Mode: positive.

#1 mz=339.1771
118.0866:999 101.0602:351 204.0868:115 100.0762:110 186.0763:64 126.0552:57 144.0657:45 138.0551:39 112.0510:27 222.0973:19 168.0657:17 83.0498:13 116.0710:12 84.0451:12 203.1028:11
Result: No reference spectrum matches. Tentative formulas, best first: C13H27N2O8+, score 0.69. Under C13H27N2O8+: assigned ions: 204.0868 C8H14NO5+, 186.0763 C8H12NO4+, 144.0657 C6H10NO3+, 126.0552 C6H8NO2+, 118.0866 C5H12NO2+, 101.0602 C5H9O2+, 100.0762 C5H10NO+. RT 0.4 min.

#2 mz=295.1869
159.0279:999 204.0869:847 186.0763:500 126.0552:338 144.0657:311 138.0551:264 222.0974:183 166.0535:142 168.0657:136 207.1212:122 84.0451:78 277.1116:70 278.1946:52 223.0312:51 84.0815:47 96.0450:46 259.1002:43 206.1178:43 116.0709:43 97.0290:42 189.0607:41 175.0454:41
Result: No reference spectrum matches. Formula: undetermined. Fragments with one fitting formula: 84.0451 C4H6NO+. RT 0.4 min.

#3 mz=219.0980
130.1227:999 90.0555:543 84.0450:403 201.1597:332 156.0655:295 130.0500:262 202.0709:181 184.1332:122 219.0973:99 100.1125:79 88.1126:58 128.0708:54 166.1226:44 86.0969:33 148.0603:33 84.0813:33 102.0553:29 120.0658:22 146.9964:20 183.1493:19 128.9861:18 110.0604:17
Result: The ion is C8H15N2O5+. RT 0.4 min.
Fragment ions: 219.0973 precursor; 202.0709 C8H12NO5+ (NH3 lost); 156.0655 C7H10NO3+ (CH5NO2 lost); 130.0500 C5H8NO3+ (C3H7NO2 lost); 128.0708 C6H10NO2+ (C2H5NO3 lost); 100.1125 C6H14N+; 90.0555 C3H8NO2+; 88.1126 C5H14N+; 84.0450 C4H6NO+

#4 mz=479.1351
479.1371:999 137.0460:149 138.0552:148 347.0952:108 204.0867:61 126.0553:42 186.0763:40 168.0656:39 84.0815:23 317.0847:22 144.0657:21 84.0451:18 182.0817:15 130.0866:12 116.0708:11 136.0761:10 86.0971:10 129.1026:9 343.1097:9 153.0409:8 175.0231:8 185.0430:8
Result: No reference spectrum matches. Formula: undetermined. Fragments with one fitting formula: 144.0657 C6H10NO3+, 138.0552 C7H8NO2+, 137.0460 C5H5N4O+, 136.0761 C8H10NO+, 130.0866 C6H12NO2+, 129.1026 C6H13N2O+, 126.0553 C6H8NO2+, 116.0708 C5H10NO2+, 86.0971 C5H12N+, 84.0815 C5H10N+, 84.0451 C4H6NO+. Commonly read as 84.0815 (lysine or pipecolate immonium), though other structures fit. RT 0.4 min.

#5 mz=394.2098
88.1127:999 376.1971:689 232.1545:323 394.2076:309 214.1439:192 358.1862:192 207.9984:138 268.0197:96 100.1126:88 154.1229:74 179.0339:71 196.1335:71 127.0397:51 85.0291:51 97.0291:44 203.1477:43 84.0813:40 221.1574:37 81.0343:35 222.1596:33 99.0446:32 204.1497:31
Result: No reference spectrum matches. Formula: undetermined. Fragments with one fitting formula: 154.1229 C9H16NO+, 127.0397 C6H7O3+, 100.1126 C6H14N+, 88.1127 C5H14N+, 85.0291 C4H5O2+. RT 0.6 min.

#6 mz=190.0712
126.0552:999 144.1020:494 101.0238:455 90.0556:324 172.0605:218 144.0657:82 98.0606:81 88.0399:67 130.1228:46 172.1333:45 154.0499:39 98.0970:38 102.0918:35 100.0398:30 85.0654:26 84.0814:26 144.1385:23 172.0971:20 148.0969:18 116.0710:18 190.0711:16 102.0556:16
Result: Tentatively 4-(1-carboxyethylamino)-4-oxobutanoic acid, CC(NC(=O)CCC(=O)O)C(=O)O (C7H11NO5, [M+H]+). RT 0.6 min.
Fragment ions: 190.0711 precursor; 172.0605 C7H10NO4+ (H2O lost); 144.0657 C6H10NO3+ (CH2O2 lost); 126.0552 C6H8NO2+ (CH2O2 + H2O lost); 101.0238 C4H5O3+ (C3H7NO2 lost); 98.0606 C5H8NO+ (C2H4O4 lost); 90.0556 C3H8NO2+; 88.0399 C3H6NO2+
Structure candidates for C7H11NO5 [M+H]+, most likely first: 4-(1-carboxyethylamino)-4-oxobutanoic acid, CC(NC(=O)CCC(=O)O)C(=O)O, p=0.61; not listed, p=0.39

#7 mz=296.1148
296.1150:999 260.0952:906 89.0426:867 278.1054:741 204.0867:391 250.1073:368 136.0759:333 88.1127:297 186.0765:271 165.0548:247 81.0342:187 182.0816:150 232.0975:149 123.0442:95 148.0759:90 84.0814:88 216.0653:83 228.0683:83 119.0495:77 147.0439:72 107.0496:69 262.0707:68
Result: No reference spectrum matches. Formula: undetermined. Precursor loses H2O to 278.1054. Fragments with one fitting formula: 136.0759 C8H10NO+, 123.0442 C7H7O2+, 107.0496 C7H7O+, 88.1127 C5H14N+, 84.0814 C5H10N+, 81.0342 C5H5O+. Commonly read as 136.0759 (tyrosine immonium), though other structures fit. RT 0.6 min.

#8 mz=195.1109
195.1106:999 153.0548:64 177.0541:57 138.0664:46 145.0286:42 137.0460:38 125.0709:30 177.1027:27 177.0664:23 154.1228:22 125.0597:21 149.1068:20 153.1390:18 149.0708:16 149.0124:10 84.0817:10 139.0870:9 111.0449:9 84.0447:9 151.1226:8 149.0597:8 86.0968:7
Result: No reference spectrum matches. Formula: undetermined. Fragments with one fitting formula: 151.1226 C9H15N2+, 149.1068 C9H13N2+, 139.0870 C7H11N2O+, 138.0664 C6H8N3O+, 137.0460 C5H5N4O+, 86.0968 C5H12N+, 84.0817 C5H10N+, 84.0447 C4H6NO+. Commonly read as 84.0817 (lysine or pipecolate immonium), though other structures fit. RT 0.6 min.

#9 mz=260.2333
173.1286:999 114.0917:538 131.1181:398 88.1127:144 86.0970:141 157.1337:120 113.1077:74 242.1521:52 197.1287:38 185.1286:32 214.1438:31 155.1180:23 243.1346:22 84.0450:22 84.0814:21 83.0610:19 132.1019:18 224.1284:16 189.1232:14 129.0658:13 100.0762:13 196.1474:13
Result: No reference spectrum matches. Tentative formulas, best first: C13H30N3O2+, score 0.36. Fragments with one fitting formula: 131.1181 C6H15N2O+, 114.0917 C6H12NO+, 113.1077 C6H13N2+, 88.1127 C5H14N+, 86.0970 C5H12N+. RT 0.7 min.

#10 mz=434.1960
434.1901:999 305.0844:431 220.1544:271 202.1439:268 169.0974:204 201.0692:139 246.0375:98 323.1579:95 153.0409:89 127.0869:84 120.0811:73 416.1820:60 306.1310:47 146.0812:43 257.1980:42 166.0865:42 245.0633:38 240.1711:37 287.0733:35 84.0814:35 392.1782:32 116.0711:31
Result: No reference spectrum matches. Formula: undetermined. Fragments with one fitting formula: 146.0812 C6H12NO3+, 127.0869 C6H11N2O+, 120.0811 C8H10N+, 116.0711 C5H10NO2+, 84.0814 C5H10N+. Commonly read as 120.0811 (phenylalanine immonium), though other structures fit. RT 0.7 min.

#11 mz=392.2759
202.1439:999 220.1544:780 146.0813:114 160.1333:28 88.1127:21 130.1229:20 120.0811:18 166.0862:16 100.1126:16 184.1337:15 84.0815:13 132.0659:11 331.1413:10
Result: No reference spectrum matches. Tentative formulas, best first: C18H38N3O6+, score 0.79. Under C18H38N3O6+: fragment formulas: 220.1544 C10H22NO4+, 202.1439 C10H20NO3+, 146.0813 C6H12NO3+. RT 0.7 min.

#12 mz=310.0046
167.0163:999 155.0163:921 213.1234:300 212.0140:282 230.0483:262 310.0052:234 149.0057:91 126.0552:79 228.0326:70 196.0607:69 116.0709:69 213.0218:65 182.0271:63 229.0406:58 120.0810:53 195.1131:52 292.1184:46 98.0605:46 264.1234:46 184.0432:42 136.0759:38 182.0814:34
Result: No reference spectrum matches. Formula: undetermined. Precursor loses SO3 to 230.0483. RT 0.8 min.

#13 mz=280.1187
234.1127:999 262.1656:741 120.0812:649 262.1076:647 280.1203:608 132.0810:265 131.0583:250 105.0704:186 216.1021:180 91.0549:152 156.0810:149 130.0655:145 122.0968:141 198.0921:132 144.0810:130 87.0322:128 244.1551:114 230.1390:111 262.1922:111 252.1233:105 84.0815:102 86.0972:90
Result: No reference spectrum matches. Formula: undetermined. Precursor loses H2O to 262.1076, CO to 252.1233, CH2O2 to 234.1127, CH2O2 + H2O to 216.1021. Fragments with one fitting formula: 156.0810 C11H10N+, 144.0810 C10H10N+, 132.0810 C9H10N+, 130.0655 C9H8N+, 122.0968 C8H12N+, 120.0812 C8H10N+, 105.0704 C8H9+, 91.0549 C7H7+, 86.0972 C5H12N+, 84.0815 C5H10N+. Commonly read as 120.0812 (phenylalanine immonium), 91.0549 (benzyl or tropylium), though other structures fit. RT 1.0 min.

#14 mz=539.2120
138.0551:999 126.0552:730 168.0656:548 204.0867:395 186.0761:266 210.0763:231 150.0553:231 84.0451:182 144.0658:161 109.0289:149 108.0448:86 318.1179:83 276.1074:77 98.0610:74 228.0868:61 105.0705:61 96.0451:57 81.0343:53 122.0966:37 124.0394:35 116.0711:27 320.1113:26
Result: Likely (NAG)(DAM)-None, CC(=O)NC1C(OC2C(COC(C)=O)OC(O)C(NC(C)=O)C2OC(C)C(=O)O)OC(CO)C(O)C1O or a close isomer (C21H34N2O14, [M+H]+). RT 1.1 min.
Fragment ions: 318.1179 C13H20NO8+; 276.1074 C11H18NO7+; 228.0868 C10H14NO5+; 210.0763 C10H12NO4+; 204.0867 C8H14NO5+; 186.0761 C8H12NO4+; 168.0656 C8H10NO3+; 150.0553 C8H8NO2+; 144.0658 C6H10NO3+; 138.0551 C7H8NO2+; 126.0552 C6H8NO2+; 109.0289 C6H5O2+; 108.0448 C6H6NO+; 105.0705 C8H9+; 98.0610 C5H8NO+; 96.0451 C5H6NO+; 84.0451 C4H6NO+; 81.0343 C5H5O+
Structure candidates for C21H34N2O14 [M+H]+, most likely first: (NAG)(DAM)-None, CC(=O)NC1C(OC2C(COC(C)=O)OC(O)C(NC(C)=O)C2OC(C)C(=O)O)OC(CO)C(O)C1O, p=0.46; (DAG)(NAM)-None, CC(=O)NC1C(OC2C(CO)OC(O)C(NC(C)=O)C2OC(C)C(=O)O)OC(COC(C)=O)C(O)C1O, p=0.03; not listed, p=0.51

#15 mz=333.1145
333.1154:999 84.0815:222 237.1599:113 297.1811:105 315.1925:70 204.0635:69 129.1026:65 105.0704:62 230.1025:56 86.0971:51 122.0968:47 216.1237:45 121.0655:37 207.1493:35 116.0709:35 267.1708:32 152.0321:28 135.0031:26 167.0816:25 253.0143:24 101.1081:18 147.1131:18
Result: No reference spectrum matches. Formula: undetermined. Fragments with one fitting formula: 129.1026 C6H13N2O+, 122.0968 C8H12N+, 121.0655 C8H9O+, 116.0709 C5H10NO2+, 105.0704 C8H9+, 101.1081 C5H13N2+, 86.0971 C5H12N+, 84.0815 C5H10N+. Commonly read as 86.0971 (leucine or isoleucine immonium), 84.0815 (lysine or pipecolate immonium), though other structures fit. RT 1.1 min.

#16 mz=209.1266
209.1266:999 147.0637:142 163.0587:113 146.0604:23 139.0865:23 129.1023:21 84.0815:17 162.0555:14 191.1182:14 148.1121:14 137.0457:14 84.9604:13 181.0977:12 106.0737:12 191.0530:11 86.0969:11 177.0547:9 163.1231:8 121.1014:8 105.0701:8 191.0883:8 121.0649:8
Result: The ion is C9H18N2NaO2+. This ion alone may not settle the call. RT 1.5 min.

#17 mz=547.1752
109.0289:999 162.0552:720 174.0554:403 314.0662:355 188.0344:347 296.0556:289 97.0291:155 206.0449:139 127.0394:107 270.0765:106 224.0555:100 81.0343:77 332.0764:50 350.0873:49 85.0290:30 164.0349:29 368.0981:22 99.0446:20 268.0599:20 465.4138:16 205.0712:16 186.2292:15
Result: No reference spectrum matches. Tentative formulas, best first: C26H31N2O9S+, score 0.16. Fragments with one fitting formula: 127.0394 C6H7O3+, 109.0289 C6H5O2+, 97.0291 C5H5O2+, 81.0343 C5H5O+. RT 1.8 min.

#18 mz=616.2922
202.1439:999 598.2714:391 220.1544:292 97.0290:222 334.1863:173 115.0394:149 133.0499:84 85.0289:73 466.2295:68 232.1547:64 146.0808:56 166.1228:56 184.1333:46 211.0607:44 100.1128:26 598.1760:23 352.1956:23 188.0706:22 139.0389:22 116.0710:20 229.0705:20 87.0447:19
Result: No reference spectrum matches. Formula: undetermined. Fragments with one fitting formula: 146.0808 C6H12NO3+, 115.0394 C5H7O3+, 97.0290 C5H5O2+, 85.0289 C4H5O2+. RT 2.1 min.

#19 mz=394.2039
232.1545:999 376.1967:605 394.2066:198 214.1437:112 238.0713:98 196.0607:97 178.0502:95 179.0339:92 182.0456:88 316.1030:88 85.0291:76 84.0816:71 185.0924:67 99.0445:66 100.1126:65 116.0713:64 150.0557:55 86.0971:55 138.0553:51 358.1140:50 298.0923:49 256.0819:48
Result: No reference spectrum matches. Tentative formulas, best first: C21H32NO4S+, score 0.56. The first would be C21H31NO4S as [M+H]+. Under C21H32NO4S+: fragments: 376.1967 C21H30NO3S+, 232.1545 C11H22NO4+, 214.1437 C11H20NO3+, 196.0607 C9H10NO4+, 182.0456 C8H8NO4+, 179.0339 C9H7O4+, 178.0502 C9H8NO3+, 150.0557 C8H8NO2+, 138.0553 C7H8NO2+, 116.0713 C5H10NO2+, 100.1126 C6H14N+, 99.0445 C5H7O2+, 86.0971 C5H12N+, 85.0291 C4H5O2+, 84.0816 C5H10N+. RT 2.1 min.

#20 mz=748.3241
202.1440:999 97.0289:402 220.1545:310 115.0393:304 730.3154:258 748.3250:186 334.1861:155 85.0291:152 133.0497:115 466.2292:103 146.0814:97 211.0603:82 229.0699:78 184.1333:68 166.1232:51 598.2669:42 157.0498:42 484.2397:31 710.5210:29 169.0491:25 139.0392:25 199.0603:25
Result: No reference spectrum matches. Tentative formulas, best first: C30H54NO20+, score 0.86. The first would be C30H53NO20 as [M+H]+. Under C30H54NO20+: assigned ions: 730.3154 C30H52NO19+, 466.2292 C20H36NO11+, 334.1861 C15H28NO7+, 220.1545 C10H22NO4+, 211.0603 C10H11O5+, 202.1440 C10H20NO3+, 184.1333 C10H18NO2+, 166.1232 C10H16NO+, 157.0498 C7H9O4+, 146.0814 C6H12NO3+, 133.0497 C5H9O4+, 115.0393 C5H7O3+, 97.0289 C5H5O2+, 85.0291 C4H5O2+. Precursor loses H2O to 730.3154. RT 2.2 min.

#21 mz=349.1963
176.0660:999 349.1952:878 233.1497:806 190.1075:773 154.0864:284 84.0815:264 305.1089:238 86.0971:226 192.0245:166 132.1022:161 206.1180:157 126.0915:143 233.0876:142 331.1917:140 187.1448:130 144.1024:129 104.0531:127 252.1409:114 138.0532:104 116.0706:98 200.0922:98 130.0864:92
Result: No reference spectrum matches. Formula: undetermined. Precursor loses C6H10O5 to 187.1448. Fragments with one fitting formula: 144.1024 C7H14NO2+, 132.1022 C6H14NO2+, 130.0864 C6H12NO2+, 126.0915 C7H12NO+, 116.0706 C5H10NO2+, 86.0971 C5H12N+, 84.0815 C5H10N+. Commonly read as 86.0971 (leucine or isoleucine immonium), 84.0815 (lysine or pipecolate immonium), though other structures fit. RT 2.2 min.

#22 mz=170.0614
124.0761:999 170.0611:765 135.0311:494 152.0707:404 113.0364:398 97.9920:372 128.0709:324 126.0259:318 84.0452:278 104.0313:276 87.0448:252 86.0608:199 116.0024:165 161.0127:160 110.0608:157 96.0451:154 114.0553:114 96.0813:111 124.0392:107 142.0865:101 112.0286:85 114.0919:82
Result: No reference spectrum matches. Formula: undetermined. Fragments with one fitting formula: 96.0813 C6H10N+. RT 2.4 min.

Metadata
Organism: Mus musculus
Acquired on: Q Exactive
Study design: Non-targeted metabolomics of mouse fecal and plasma samples from a prebiotic (inulin) feeding study.
Preparation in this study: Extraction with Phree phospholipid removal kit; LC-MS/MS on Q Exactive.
This injection: extract: Phree phospholipid removal kit; material: feces; treatment: inulin prebiotic
Data set: Plasma and Fecal Samples
Keywords: metabolomics, plasma
Repository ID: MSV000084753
